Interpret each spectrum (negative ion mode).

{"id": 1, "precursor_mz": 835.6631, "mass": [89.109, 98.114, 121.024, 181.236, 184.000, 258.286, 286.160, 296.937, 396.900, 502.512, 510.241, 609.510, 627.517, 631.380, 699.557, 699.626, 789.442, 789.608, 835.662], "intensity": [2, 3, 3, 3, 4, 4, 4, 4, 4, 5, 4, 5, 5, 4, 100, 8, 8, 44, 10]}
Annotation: Tentative composition C50H91O9-. A better scan would help confirm this. Much of the strong signal is not assigned to this ion. The spectrum may be mixed. It comes off at 489 s. Collision energy 35.

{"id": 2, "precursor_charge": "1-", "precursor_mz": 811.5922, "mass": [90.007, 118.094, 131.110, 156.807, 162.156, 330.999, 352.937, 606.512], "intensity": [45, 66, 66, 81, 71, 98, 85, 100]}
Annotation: Tentative composition C43H85N2NaO8P-. Another ion of the same compound would help confirm this. Much of the strong signal is not assigned to this ion. It comes off at 471 s. Collision energy 35.

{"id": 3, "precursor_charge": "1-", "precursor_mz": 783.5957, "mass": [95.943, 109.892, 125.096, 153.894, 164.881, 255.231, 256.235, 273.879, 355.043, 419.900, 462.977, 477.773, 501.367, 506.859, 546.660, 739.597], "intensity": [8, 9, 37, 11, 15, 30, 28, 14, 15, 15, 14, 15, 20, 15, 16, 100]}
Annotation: Composition C45H83O10-; not identified further. Another ion of the same compound would help confirm this. It comes off at 496 s. Collision energy 35.

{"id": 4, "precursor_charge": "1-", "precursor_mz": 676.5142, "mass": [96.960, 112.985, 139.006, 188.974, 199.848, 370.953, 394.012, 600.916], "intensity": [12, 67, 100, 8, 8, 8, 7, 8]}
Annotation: Tentative composition C38H71NNaO7-. Another ion of the same compound would help confirm this. Much of the strong signal is not assigned to this ion. It comes off at 469 s. Collision energy 35.

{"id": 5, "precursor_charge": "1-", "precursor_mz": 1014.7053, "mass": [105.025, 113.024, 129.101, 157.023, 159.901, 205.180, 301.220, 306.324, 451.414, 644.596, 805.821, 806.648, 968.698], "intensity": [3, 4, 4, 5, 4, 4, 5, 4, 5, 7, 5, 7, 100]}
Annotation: Tentative composition C59H101NO10P-. A better scan would help confirm this. It comes off at 496 s. Collision energy 35.
Annotated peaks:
113.024 C5H5O3-
451.414 C29H55O3-
644.596 C42H78NO3-
968.698 C58H99NO8P- (CH2O2 lost)

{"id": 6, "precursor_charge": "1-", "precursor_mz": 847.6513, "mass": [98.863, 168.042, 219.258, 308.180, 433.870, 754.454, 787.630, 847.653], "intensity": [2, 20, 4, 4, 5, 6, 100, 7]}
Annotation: Likely the lipid SM 40:1;O3 (C45H91N2O7P, [M+HCOO]-). A better scan would help confirm this. It comes off at 470 s. Collision energy 35.
Annotated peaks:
168.042 C4H11NO4P-
787.630 C44H88N2O7P- (C2H4O2 lost)
847.653 C46H92N2O9P- precursor

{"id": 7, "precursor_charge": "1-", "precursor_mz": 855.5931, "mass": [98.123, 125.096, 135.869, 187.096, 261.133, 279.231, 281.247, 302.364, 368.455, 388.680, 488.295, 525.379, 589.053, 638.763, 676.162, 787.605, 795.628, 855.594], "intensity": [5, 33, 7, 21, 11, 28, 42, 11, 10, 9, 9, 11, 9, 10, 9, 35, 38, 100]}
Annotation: Tentative composition C49H84NaO10-. It comes off at 470 s. Collision energy 35.
Annotated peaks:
125.096 C8H13O-
855.594 C49H84NaO10- precursor

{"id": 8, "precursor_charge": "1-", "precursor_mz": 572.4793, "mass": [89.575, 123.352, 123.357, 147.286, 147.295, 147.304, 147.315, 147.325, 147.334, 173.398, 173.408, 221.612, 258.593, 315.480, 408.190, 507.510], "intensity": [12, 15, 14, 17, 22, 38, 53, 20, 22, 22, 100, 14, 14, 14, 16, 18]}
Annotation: Composition C34H67ClNO3-; not identified further. Another ion of the same compound would help confirm this. Much of the strong signal is not assigned to this ion. It comes off at 464 s. Collision energy 35.

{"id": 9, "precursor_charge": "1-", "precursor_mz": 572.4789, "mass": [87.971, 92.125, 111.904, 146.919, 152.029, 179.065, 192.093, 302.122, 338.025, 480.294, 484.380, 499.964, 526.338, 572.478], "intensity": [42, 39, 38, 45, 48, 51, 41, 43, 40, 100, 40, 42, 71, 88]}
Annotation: Composition C34H67ClNO3-; not identified further. Another ion of the same compound would help confirm this. Much of the strong signal is not assigned to this ion. It comes off at 470 s. Collision energy 35.

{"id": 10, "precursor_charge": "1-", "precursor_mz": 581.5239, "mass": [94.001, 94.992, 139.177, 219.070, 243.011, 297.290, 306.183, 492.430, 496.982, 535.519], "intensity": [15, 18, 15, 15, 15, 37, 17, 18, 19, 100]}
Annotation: Tentative composition C35H69N2O4-. It comes off at 484 s. Collision energy 35.
Annotated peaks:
297.290 C18H37N2O-
535.519 C34H67N2O2- (CH2O2 lost)

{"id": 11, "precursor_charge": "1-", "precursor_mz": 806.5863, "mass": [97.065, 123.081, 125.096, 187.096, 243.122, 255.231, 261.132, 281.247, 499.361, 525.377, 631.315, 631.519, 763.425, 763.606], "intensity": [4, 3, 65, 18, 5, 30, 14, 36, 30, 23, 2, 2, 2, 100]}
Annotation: Composition C43H85NO10P-; not identified further. Likely class: Glycerophospholipids. A better scan would help confirm this. It comes off at 496 s. Collision energy 35.
Annotated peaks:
97.065 C6H9O-
125.096 C8H13O-
187.096 C9H15O4-
243.122 C12H19O5-
255.231 C16H31O2-
261.132 C12H21O6-
281.247 C18H33O2-
499.361 C28H51O7-
525.377 C30H53O7-

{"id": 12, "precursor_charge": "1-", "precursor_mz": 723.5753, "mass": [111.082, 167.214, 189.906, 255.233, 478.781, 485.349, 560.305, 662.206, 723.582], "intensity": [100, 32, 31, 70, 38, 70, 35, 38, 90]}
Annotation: Tentative composition C43H79O8-. It comes off at 483 s. Collision energy 35.
Annotated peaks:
111.082 C7H11O-
255.233 C16H31O2-
485.349 C27H49O7-
723.582 C43H79O8- precursor

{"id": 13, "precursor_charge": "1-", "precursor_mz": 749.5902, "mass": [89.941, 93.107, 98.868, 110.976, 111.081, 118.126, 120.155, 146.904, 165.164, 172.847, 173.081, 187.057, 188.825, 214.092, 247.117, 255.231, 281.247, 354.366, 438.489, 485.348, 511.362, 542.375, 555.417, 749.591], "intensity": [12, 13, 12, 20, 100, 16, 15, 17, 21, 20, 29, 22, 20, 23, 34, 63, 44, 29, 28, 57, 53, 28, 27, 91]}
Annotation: Likely formula C45H82O8 ([M-H]-, ion C45H81O8-). A better scan would help confirm this. It comes off at 491 s. Collision energy 35.
Annotated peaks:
111.081 C7H11O-
165.164 C12H21-
173.081 C8H13O4-
247.117 C11H19O6-
255.231 C16H31O2-
281.247 C18H33O2-
485.348 C27H49O7-
511.362 C29H51O7-
749.591 C45H81O8- precursor

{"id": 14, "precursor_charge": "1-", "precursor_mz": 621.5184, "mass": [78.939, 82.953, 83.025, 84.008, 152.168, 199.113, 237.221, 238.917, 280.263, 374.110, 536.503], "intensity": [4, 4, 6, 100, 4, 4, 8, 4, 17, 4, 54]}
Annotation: Ranked ion formulas (unconfirmed): C37H69N2O5- (75% of fragment height). It comes off at 465 s. Collision energy 35.

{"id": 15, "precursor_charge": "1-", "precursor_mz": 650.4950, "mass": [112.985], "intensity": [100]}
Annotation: A weak lead: Cer 34:1;O2, C34H67NO3, [M+CF3COO]-. Another ion of the same compound would help confirm this. It comes off at 466 s. Collision energy 35.
Annotated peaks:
112.985 C2F3O2-

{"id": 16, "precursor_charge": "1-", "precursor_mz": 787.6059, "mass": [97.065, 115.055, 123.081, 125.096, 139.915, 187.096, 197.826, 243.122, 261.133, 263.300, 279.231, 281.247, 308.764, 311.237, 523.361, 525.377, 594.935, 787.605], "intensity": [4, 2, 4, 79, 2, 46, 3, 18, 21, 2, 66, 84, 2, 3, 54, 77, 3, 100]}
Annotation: Tentative composition C48H83O8-. It comes off at 468 s. Collision energy 35.
Annotated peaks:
97.065 C6H9O-
123.081 C8H11O-
125.096 C8H13O-
187.096 C9H15O4-
243.122 C12H19O5-
261.133 C12H21O6-
279.231 C18H31O2-
281.247 C18H33O2-
523.361 C30H51O7-
525.377 C30H53O7-
787.605 C48H83O8- precursor

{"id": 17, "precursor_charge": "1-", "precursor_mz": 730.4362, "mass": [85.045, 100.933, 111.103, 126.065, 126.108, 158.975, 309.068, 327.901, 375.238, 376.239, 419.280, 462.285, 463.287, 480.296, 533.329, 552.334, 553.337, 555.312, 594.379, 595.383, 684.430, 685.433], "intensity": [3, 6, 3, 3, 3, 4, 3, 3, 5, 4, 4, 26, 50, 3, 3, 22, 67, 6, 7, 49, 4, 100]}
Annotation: Ranked ion formulas (unconfirmed): C37H64NO13- (84% of fragment height); C44H60NO8- (84% of fragment height). It comes off at 482 s. Collision energy 35.

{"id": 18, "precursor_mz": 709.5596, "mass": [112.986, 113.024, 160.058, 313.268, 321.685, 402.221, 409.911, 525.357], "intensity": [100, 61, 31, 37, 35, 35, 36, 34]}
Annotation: Tentative composition C42H77O8-. Another ion of the same compound would help confirm this. Much of the strong signal is not assigned to this ion. It comes off at 494 s. Collision energy 35.

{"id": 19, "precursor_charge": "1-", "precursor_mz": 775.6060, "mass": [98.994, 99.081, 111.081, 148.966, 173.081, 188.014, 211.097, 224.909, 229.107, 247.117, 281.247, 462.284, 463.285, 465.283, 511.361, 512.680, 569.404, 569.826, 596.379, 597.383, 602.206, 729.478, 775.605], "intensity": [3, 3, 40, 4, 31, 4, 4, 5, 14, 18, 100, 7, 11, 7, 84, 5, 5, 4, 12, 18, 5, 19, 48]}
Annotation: Tentative composition C47H83O8-. It comes off at 498 s. Collision energy 35.
Annotated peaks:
111.081 C7H11O-
173.081 C8H13O4-
211.097 C11H15O4-
229.107 C11H17O5-
247.117 C11H19O6-
281.247 C18H33O2-
465.283 C26H41O7-
511.361 C29H51O7-
569.404 C32H57O8-
775.605 C47H83O8- precursor

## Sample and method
Species: Homo sapiens
Instrument: Obitrap ID-X Tribrid
This injection: decomposition stage: Fresh; material: tibial bone; method: HILIC, negative ESI, metabolomics; time: 2-10 days (fresh, pre-placement); clinical group: deceased body donor
Dataset: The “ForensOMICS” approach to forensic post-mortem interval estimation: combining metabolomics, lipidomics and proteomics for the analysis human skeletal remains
